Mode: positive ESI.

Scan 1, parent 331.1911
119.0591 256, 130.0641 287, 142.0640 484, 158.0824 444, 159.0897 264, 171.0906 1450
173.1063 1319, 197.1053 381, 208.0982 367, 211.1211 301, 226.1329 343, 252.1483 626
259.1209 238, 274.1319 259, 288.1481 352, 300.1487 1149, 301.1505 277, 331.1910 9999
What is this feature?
Reads as calcium adduct ion (CaC17H29N3O+). Confidence 0.53. Elutes at 1.8 min.

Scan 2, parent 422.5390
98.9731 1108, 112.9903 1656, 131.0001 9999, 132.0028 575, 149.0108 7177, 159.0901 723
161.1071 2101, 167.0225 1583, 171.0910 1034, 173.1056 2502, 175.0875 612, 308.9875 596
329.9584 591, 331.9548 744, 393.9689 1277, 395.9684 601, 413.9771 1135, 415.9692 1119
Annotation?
No confident formula. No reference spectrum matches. Elutes at 1.8 min.

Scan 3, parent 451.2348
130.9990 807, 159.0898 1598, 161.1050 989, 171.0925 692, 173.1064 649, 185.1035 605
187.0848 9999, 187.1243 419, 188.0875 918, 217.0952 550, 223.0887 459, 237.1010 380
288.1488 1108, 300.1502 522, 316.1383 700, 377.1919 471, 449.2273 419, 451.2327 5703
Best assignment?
No confident formula. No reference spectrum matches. Elutes at 1.8 min.

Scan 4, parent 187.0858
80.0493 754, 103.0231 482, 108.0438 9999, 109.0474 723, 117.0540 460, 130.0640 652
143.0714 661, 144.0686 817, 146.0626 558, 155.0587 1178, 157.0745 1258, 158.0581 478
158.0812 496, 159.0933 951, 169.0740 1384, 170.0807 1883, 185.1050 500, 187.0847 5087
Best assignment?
Ion C11H11N2O+, likely [M+H]+ of C11H10N2O; structure open. Confidence 0.83. Elutes at 1.8 min.
Annotated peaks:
80.0493 C5H6N+
108.0438 C6H6NO+
155.0587 C10H7N2+
157.0745 C10H9N2+
158.0581 C10H8NO+
169.0740 C11H9N2+
187.0847 C11H11N2O+ (precursor)
Ranked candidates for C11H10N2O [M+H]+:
dipyridin-3-ylmethanol, OC(c1cccnc1)c1cccnc1 0.18
pyridin-3-yl(pyridin-4-yl)methanol, OC(c1ccncc1)c1cccnc1 0.06
other 0.76

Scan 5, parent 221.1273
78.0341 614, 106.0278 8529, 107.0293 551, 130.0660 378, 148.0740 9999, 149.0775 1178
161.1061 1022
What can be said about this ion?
Ion formula probably C12H17N2O2+. The call may need more than this one scan. Confidence 0.75. Elutes at 1.9 min.
Annotated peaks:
78.0341 C5H4N+
106.0278 C6H4NO+
148.0740 C9H10NO+
Ranked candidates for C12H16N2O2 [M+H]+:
N-(2-acetamido-4,5-dimethylphenyl)acetamide, CC(=O)Nc1cc(C)c(C)cc1NC(C)=O 0.25
other 0.75

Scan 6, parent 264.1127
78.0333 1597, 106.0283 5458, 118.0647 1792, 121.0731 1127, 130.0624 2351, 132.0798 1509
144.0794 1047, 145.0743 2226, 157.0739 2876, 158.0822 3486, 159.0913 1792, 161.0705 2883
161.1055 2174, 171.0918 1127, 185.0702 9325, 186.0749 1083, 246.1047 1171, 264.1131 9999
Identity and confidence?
Fragments with one fitting formula: 145.0743 C9H9N2+, 118.0647 C8H8N+, 78.0333 C5H4N+. No confident formula. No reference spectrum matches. Elutes at 2.1 min.

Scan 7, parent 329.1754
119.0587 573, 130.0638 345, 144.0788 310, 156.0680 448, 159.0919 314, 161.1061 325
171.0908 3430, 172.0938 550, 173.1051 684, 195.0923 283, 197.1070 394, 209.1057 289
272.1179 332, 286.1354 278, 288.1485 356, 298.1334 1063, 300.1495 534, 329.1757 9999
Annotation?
Reads as calcium adduct ion (CaC17H27N3O+). Confidence 0.52. Elutes at 2.1 min.

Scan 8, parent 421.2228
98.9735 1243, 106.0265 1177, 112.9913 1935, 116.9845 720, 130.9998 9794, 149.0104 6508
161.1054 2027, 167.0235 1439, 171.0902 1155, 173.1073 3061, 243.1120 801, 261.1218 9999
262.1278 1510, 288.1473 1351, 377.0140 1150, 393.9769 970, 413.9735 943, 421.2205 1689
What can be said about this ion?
No confident formula. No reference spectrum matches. Elutes at 2.2 min.

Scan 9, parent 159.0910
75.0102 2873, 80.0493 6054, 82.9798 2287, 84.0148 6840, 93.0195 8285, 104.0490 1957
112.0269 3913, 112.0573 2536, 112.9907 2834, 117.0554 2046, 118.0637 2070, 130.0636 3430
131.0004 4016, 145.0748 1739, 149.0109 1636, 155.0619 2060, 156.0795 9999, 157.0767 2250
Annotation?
Ion formula probably C10H11N2+. The call may need more than this one scan. Some main peaks are unassigned, so the spectrum may be mixed. Elutes at 2.2 min.

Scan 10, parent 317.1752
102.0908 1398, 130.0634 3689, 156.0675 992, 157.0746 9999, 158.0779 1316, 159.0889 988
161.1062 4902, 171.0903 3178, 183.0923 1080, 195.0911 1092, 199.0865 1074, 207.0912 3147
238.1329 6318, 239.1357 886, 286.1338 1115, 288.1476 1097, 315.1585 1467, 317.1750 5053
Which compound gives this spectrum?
Reads as calcium adduct ion (CaC16H27N3O+). Confidence 0.53. Elutes at 2.2 min.

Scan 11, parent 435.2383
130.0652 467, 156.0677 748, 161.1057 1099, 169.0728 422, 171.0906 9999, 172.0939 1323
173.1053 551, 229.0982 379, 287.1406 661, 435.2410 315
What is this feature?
No confident formula. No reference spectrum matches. Elutes at 2.2 min.

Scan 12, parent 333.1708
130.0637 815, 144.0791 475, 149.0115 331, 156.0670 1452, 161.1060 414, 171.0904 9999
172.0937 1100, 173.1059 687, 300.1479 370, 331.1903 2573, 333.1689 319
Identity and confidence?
Candidate ion formulas, none certain: C19H26ClN2O+ (score 0.24, explains 68%). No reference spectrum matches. Elutes at 2.2 min.

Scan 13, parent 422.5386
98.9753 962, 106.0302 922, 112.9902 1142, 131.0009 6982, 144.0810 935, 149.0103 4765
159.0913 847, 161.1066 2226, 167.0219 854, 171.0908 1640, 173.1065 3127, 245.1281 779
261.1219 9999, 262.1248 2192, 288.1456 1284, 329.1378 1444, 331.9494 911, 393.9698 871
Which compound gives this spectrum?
No confident formula. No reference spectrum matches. Elutes at 2.3 min.

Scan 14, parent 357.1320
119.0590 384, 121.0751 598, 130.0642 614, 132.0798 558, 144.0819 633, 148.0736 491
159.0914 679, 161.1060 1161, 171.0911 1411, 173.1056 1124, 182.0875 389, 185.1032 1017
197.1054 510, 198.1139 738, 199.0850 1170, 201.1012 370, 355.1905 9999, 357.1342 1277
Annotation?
Fragments with one fitting formula: 121.0751 C7H9N2+. No confident formula. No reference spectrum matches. Elutes at 2.3 min.

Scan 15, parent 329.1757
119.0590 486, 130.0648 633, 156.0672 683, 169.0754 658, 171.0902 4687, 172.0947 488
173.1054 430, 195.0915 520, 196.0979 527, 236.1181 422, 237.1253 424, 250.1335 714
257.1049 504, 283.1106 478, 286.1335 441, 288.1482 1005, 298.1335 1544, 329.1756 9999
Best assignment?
Reads as calcium adduct ion (CaC17H27N3O+). Confidence 0.52. Elutes at 2.4 min.

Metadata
Organism or sample type: Mus musculus
Mass spectrometer: maXis
Study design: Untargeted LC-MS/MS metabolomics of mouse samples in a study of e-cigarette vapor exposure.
Extract: methanol
Method: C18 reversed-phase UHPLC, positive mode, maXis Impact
Project: SEED - - E-cig
Tags: E-cig vapor, mouse, untargeted, metabolome
